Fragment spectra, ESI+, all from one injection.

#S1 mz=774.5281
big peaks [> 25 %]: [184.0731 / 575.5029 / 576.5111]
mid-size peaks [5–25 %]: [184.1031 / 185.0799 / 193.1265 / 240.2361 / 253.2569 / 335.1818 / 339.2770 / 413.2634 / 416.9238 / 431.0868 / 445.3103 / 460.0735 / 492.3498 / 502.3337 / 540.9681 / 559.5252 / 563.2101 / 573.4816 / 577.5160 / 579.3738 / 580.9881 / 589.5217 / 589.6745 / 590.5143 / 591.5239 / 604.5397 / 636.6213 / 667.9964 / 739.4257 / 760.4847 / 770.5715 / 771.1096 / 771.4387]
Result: Probably PS 35:2, C41H76NO10P, as [M+H]+. Estimated probability 0.74. tR 8.8 min.
Fragment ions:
m/z 184.0731 C5H15NO4P+
m/z 185.0799 C9H13O4+
m/z 575.5029 C37H67O4+ (C4H10NO6P lost)
m/z 590.5143 C37H68NO4+ (C4H9O6P lost)

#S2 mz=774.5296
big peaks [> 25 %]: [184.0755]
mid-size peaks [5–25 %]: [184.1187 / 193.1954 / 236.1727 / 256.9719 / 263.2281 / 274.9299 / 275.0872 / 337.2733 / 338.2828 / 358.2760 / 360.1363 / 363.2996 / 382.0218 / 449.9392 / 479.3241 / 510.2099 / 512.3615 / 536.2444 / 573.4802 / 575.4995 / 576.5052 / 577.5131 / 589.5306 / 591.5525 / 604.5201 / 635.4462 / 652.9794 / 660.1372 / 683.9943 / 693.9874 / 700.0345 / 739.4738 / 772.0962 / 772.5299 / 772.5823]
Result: A weak lead: PS 35:2, C41H76NO10P, [M+H]+. A better scan would help confirm this. Estimated probability 0.69. tR 8.9 min.
Fragment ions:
m/z 184.0755 C12H10NO+
m/z 193.1954 C14H25+
m/z 337.2733 C21H37O3+
m/z 589.5306 C35H74O4P+ (C6H3NO6 lost)

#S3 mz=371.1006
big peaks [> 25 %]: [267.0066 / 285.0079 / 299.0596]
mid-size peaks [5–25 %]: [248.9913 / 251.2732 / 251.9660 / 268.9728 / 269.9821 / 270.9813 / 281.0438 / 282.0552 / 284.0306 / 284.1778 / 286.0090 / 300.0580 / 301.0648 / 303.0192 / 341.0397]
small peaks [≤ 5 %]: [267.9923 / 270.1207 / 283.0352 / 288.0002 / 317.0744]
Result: Reads as siloxane background ion. Estimated probability 0.95. tR 9.1 min.

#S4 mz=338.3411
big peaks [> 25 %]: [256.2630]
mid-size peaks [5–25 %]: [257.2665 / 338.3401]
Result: Likely N-cyclohexylhexadecanamide, CCCCCCCCCCCCCCCC(=O)NC1CCCCC1 or a close isomer (C22H43NO, [M+H]+). Likely class: Fatty Acyls. Estimated probability 0.74. tR 9.1 min.
Candidates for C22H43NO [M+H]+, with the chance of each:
N-cyclohexylhexadecanamide, CCCCCCCCCCCCCCCC(=O)NC1CCCCC1 0.74
something else 0.26
Fragment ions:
m/z 256.2630 C16H34NO+ (C6H10 lost)
m/z 338.3401 precursor

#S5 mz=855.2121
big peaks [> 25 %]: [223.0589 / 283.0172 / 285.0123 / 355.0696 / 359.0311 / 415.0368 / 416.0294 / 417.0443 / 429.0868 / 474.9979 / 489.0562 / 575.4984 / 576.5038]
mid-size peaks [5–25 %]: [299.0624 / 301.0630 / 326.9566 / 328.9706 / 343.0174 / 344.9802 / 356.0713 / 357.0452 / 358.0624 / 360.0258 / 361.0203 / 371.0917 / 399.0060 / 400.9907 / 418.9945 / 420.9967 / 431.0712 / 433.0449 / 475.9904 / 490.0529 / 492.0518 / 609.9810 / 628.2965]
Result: Tentative composition C42H40NaO18+. A better scan would help confirm this. Estimated probability 0.76. tR 9.1 min.
Fragment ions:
m/z 223.0589 C11H11O5+
m/z 357.0452 C14H13O11+
m/z 361.0203 C16H9O10+
m/z 371.0917 C23H15O5+
m/z 489.0562 C27H14NaO8+
m/z 490.0529 C25H14O11+•

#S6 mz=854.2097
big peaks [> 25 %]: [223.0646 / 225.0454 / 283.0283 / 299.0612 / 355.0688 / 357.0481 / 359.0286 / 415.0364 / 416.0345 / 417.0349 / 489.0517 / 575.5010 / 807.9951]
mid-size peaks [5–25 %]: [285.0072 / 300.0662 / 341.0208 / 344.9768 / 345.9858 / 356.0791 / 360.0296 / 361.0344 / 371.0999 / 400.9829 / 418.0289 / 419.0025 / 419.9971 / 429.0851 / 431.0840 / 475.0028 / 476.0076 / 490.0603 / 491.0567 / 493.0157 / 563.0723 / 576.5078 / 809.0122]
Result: Reads as siloxane background ion. Estimated probability 0.95. tR 9.1 min.

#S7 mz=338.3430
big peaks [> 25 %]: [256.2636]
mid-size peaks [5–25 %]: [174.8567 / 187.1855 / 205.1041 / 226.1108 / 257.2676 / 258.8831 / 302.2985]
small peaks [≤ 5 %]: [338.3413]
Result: Likely N-cyclohexylhexadecanamide, CCCCCCCCCCCCCCCC(=O)NC1CCCCC1 or a close isomer (C22H43NO, [M+H]+). Likely class: Fatty Acyls. A better scan would help confirm this. Estimated probability 0.70. tR 9.2 min.
Candidates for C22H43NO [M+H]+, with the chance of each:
N-cyclohexylhexadecanamide, CCCCCCCCCCCCCCCC(=O)NC1CCCCC1 0.70
something else 0.30
Fragment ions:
m/z 256.2636 C16H34NO+ (C6H10 lost)
m/z 338.3413 precursor

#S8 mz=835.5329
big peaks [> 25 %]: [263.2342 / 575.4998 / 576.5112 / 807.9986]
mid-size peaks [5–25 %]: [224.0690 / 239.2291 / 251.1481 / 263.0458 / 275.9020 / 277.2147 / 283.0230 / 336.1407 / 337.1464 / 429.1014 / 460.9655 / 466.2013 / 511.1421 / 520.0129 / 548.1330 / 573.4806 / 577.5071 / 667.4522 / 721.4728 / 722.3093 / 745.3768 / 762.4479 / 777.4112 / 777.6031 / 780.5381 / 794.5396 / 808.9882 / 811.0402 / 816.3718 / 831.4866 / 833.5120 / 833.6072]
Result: Tentative composition C43H80O13P+. tR 9.2 min.

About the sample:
MS platform: maXis
Method: C18 reversed phase, ESI, maXis Q-TOF
Run type: blank
Study: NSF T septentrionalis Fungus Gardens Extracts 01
